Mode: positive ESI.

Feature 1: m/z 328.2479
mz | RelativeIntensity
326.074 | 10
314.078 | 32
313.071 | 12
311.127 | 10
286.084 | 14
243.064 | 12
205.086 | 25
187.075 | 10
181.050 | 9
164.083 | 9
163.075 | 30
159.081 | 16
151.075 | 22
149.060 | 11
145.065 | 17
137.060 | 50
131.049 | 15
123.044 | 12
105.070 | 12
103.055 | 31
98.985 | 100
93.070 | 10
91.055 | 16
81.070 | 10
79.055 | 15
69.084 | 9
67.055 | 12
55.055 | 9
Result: Fragments with one fitting formula: 123.044 C7H7O2+, 105.070 C8H9+, 103.055 C8H7+, 93.070 C7H9+, 91.055 C7H7+, 81.070 C6H9+, 79.055 C6H7+. Possible markers: 91.055 (benzyl or tropylium). CE 27.5.

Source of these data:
Species named by the depositors: Callistemon rigidus
MS platform: Q Exactive
Study: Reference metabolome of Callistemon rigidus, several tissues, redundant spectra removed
